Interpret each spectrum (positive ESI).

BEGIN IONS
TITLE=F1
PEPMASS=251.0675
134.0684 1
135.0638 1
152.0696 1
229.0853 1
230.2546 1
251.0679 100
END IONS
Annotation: Composition C14H12NaO3+; not identified further. This ion alone may not settle the call. RT = 5.4 min

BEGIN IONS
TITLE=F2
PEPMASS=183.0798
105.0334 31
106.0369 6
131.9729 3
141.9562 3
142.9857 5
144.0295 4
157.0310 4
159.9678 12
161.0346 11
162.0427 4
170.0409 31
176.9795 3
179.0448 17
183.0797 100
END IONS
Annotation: Composition C13H11O+; not identified further. A better scan would help confirm this. RT = 5.6 min

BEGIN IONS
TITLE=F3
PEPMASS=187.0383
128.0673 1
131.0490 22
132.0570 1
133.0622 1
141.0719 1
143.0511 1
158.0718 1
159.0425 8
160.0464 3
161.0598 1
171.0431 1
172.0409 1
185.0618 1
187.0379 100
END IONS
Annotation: Ion C11H7O3+, likely [M+H]+ of C11H6O3; structure open. Class: Coumarins and derivatives. A better scan would help confirm this. RT = 5.5 min.
Fragment ions: 187.0379 C11H7O3+ precursor | 159.0425 C10H7O2+ (loss of CO) | 131.0490 C9H7O+ (loss of C2O2)
Possible structures for C11H6O3 [M+H]+ (probability): angelicin, O=c1ccc2ccc3occc3c2o1 (0.18) | Pseudoisopsoralen, O=c1ccc2ccc3ccoc3c2o1 (0.09) | Psoralen, O=c1ccc2cc3ccoc3cc2o1 (0.07) | pyrano[3,2-b][1]benzofuran-2-one, O=c1ccc2oc3ccccc3c2o1 (0.07) | furo[2,3-f]chromen-9-one, O=c1ccoc2ccc3ccoc3c12 (0.06) | none of these (0.53)

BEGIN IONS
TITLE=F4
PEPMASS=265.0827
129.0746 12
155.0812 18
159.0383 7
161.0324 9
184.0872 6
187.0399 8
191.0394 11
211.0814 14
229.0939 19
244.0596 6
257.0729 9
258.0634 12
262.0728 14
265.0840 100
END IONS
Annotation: Tentative composition C15H14NaO3+. This ion alone may not settle the call. RT = 5.4 min

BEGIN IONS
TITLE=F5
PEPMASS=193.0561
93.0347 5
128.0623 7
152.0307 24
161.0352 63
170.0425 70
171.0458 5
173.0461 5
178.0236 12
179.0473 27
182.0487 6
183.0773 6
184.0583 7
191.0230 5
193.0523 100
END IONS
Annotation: Probably not a sample metabolite as such: calcium adduct ion, CaC6H17O2S+. RT = 5.5 min

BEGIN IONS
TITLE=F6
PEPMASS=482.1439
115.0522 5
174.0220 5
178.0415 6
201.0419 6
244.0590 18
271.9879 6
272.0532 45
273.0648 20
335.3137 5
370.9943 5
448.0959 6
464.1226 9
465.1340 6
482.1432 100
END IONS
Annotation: Ion C25H24NO9+, likely [M+H]+ of C25H23NO9; structure open. A better scan would help confirm this. RT = 5.3 min.
Fragment ions: 482.1432 C25H24NO9+ precursor | 272.0532 C14H10NO5+ | 244.0590 C13H10NO4+

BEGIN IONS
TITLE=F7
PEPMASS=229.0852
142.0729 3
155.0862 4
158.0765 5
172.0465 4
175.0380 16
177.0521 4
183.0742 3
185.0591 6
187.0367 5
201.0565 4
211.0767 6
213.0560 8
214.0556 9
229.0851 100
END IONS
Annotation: Composition C14H13O3+; not identified further. RT = 5.3 min

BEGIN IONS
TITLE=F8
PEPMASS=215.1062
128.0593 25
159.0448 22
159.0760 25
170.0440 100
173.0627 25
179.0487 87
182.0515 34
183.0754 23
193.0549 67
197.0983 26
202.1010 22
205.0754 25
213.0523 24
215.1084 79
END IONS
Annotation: Composition C14H15O2+; not identified further. A better scan would help confirm this. Some main peaks are unassigned, so the spectrum may be mixed. RT = 5.3 min

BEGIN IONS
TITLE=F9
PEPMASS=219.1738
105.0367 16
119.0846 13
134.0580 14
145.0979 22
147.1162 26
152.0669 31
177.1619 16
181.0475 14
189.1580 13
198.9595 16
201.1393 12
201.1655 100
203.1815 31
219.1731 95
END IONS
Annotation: Composition C15H23O+; not identified further. RT = 5.6 min

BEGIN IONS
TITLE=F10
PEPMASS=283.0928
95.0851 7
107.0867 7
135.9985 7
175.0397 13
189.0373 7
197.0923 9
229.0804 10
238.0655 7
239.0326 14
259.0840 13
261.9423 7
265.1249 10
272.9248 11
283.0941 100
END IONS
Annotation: Composition C15H16NaO4+; not identified further. This ion alone may not settle the call. RT = 5.3 min

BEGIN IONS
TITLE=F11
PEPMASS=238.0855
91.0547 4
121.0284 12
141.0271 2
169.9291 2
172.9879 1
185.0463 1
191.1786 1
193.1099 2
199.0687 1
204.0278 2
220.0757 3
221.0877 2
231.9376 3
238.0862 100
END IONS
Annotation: Ion C15H12NO2+, likely [M+H]+ of C15H11NO2; structure open. RT = 5.3 min

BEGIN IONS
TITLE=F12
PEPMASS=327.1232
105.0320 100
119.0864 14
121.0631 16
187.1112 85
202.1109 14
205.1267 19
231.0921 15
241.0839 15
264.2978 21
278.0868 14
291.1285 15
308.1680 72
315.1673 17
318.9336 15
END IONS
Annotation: Tentative composition C19H19O5+. Some main peaks are unassigned, so the spectrum may be mixed. RT = 5.3 min

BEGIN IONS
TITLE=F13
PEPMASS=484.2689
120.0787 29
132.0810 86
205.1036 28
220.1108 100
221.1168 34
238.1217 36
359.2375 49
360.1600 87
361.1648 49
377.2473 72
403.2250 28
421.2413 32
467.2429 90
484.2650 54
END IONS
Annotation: Tentative composition C28H38NO6+. A better scan would help confirm this. RT = 5.6 min.
Fragment ions: 484.2650 C28H38NO6+ precursor | 467.2429 C28H35O6+ (loss of NH3) | 403.2250 C27H31O3+ (loss of CH7NO3) | 377.2473 C26H33O2+ | 361.1648 C20H25O6+ | 359.2375 C26H31O+ | 238.1217 C16H16NO+ | 220.1108 C16H14N+

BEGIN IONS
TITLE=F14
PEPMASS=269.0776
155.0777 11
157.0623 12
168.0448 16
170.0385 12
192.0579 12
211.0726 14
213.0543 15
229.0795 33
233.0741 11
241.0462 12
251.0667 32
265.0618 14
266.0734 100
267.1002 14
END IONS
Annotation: Composition C14H14NaO4+; not identified further. A better scan would help confirm this. Some main peaks are unassigned, so the spectrum may be mixed. RT = 5.4 min

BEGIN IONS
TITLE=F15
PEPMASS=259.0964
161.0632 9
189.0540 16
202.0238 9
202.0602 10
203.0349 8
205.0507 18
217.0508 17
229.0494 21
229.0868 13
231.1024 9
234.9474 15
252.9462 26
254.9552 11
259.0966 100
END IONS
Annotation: Composition C15H15O4+; not identified further. RT = 5.6 min

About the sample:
Sample origin: Citrus sinensis
MS platform: maXis 4G
Preparation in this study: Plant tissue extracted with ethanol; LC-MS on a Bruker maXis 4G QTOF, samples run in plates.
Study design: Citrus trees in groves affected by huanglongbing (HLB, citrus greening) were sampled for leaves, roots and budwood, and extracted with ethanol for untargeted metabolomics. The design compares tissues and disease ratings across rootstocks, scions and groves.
This injection: genotype: rootstock: Sour Orange; strain: Parson Brown; material: Roots; health: Sick; hlb disease rating: 3.5
Project: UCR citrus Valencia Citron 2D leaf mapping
